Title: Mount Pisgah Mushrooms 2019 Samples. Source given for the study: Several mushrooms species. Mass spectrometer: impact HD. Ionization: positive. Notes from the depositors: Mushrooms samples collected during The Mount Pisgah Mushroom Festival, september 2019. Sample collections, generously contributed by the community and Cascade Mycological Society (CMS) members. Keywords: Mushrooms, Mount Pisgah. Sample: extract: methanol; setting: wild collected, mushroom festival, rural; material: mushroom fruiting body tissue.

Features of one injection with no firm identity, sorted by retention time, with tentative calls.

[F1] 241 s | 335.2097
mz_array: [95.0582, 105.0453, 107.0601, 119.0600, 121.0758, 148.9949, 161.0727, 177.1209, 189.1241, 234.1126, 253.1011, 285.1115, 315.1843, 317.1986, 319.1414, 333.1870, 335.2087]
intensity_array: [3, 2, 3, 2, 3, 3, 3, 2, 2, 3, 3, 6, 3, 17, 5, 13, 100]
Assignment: Mass differences fit H2O to 317.1986. Ion formula probably C20H28N2NaO+. Another ion of the same compound would help confirm this.

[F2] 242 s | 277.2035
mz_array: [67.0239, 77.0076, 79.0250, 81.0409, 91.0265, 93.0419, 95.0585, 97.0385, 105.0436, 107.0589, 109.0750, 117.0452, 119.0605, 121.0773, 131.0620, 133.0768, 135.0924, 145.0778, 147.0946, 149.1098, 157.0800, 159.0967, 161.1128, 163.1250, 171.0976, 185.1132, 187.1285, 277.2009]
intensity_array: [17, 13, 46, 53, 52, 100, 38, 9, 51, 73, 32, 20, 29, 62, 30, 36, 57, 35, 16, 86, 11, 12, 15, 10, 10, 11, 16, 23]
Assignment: By mass alone: 119.0605 C7H7N2+, 117.0452 C7H5N2+.

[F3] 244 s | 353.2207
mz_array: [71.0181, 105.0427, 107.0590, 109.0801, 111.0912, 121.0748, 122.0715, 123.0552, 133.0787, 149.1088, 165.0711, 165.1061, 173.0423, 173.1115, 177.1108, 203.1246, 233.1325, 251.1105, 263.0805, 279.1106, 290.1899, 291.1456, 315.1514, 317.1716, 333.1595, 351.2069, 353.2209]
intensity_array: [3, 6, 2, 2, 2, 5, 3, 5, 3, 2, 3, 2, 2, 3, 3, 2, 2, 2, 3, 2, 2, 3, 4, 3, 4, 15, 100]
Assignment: Ion formula probably C20H30N2NaO2+. This scan alone may not settle the call.

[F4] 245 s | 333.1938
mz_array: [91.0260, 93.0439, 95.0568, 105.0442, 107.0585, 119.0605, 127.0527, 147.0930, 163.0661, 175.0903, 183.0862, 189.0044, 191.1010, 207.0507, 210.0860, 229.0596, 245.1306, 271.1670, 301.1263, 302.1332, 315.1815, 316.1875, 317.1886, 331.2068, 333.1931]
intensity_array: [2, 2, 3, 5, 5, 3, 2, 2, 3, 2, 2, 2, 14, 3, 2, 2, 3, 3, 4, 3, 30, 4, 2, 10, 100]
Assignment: Mass differences fit H2O to 315.1815. By mass alone: 119.0605 C7H7N2+, 105.0442 C6H5N2+, 93.0439 C5H5N2+.

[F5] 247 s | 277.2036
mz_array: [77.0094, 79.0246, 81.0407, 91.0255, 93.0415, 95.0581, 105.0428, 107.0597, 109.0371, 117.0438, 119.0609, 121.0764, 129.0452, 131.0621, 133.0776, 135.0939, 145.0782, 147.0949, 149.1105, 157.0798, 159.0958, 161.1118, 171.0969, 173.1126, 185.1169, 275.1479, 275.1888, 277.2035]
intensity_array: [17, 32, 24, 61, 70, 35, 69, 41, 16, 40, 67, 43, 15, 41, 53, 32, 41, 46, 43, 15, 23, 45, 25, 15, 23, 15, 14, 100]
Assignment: By mass alone: 121.0764 C7H9N2+, 107.0597 C6H7N2+.

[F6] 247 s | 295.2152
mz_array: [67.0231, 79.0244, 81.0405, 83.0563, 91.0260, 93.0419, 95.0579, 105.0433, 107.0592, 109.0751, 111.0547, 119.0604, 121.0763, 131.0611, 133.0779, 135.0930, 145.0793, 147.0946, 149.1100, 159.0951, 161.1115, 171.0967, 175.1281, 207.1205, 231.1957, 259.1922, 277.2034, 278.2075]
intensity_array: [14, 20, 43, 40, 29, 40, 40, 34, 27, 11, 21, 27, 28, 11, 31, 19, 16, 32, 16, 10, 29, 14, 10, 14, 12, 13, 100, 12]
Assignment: Mass differences fit H2O to 277.2034. By mass alone: 121.0763 C7H9N2+, 119.0604 C7H7N2+, 109.0751 C6H9N2+.

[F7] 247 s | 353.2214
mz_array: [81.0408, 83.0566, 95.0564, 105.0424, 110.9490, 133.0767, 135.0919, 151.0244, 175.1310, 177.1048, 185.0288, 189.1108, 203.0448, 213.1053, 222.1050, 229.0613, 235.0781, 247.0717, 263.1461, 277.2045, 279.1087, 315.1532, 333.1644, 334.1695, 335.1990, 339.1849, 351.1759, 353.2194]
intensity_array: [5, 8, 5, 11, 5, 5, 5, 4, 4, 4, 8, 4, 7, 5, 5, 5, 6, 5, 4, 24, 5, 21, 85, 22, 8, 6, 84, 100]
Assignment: Ion formula probably C20H30N2NaO2+. This scan alone may not settle the call. Much of the strong signal is not assigned to this ion.

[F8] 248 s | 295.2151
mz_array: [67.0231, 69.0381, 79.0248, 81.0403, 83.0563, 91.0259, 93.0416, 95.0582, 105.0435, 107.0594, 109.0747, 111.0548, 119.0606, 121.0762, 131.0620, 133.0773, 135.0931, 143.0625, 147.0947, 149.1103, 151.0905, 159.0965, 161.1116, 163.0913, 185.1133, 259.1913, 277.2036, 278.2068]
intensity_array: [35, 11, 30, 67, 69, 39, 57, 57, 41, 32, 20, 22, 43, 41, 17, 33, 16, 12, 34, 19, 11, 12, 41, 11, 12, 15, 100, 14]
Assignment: Mass differences fit H2O to 277.2036. By mass alone: 121.0762 C7H9N2+, 119.0606 C7H7N2+.

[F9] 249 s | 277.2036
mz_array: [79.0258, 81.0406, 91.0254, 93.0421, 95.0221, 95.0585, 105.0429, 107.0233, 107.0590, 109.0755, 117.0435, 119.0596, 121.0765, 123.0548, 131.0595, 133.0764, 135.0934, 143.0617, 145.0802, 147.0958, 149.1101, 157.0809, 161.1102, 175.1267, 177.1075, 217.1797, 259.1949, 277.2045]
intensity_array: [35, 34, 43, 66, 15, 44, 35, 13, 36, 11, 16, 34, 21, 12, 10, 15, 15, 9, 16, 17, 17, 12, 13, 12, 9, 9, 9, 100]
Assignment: By mass alone: 133.0764 C8H9N2+, 121.0765 C7H9N2+, 109.0755 C6H9N2+.

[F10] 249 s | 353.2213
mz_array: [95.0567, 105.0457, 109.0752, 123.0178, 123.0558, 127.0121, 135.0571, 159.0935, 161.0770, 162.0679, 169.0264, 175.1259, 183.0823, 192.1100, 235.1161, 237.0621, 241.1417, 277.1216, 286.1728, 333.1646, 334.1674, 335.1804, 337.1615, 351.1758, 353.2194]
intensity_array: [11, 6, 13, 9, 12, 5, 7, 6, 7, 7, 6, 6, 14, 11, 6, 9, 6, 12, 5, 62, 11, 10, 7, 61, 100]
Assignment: Ion formula probably C20H30N2NaO2+. This scan alone may not settle the call. Much of the strong signal is not assigned to this ion.

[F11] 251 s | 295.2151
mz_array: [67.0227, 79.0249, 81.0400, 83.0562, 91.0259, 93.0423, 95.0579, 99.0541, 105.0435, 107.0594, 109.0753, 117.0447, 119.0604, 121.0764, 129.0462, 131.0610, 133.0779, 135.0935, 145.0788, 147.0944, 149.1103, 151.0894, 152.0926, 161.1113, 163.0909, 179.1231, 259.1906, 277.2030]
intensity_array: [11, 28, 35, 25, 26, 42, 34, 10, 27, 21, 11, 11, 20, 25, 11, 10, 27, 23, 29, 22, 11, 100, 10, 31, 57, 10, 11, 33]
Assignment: Mass differences fit H2O to 277.2030. By mass alone: 121.0764 C7H9N2+, 119.0604 C7H7N2+, 117.0447 C7H5N2+, 109.0753 C6H9N2+.

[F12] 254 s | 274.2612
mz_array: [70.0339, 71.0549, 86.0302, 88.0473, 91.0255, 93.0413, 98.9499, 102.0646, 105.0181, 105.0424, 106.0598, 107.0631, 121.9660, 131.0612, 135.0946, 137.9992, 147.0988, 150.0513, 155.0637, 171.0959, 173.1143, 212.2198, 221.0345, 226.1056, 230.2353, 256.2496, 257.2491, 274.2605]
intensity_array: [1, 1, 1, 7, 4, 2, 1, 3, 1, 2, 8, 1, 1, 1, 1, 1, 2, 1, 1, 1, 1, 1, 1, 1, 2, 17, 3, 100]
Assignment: Mass differences fit H2O to 256.2496.

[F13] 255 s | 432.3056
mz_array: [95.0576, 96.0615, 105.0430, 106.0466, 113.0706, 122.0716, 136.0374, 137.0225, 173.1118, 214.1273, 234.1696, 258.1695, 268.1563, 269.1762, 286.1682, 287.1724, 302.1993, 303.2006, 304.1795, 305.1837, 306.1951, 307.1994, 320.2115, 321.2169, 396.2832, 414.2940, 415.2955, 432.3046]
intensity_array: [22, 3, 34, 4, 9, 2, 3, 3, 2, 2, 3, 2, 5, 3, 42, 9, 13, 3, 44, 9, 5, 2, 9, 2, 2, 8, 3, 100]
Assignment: Mass differences fit H2O to 414.2940. By mass alone: 113.0706 C5H9N2O+.

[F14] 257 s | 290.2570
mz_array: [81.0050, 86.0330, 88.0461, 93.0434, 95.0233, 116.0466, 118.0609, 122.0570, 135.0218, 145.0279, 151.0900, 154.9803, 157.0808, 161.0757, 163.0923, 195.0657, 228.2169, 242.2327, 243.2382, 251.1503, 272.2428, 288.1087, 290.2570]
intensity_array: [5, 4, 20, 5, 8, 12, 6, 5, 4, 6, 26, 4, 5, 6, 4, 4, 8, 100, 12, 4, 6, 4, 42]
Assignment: No annotation.

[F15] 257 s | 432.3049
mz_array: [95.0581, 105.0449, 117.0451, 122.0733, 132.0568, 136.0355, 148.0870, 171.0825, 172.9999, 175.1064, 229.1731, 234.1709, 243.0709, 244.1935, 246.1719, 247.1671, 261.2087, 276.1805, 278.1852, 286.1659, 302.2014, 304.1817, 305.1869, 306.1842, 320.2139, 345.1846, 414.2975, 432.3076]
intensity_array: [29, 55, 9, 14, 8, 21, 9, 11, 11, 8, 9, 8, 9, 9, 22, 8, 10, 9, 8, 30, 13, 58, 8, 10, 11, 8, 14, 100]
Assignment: By mass alone: 117.0451 C7H5N2+, 105.0449 C6H5N2+.
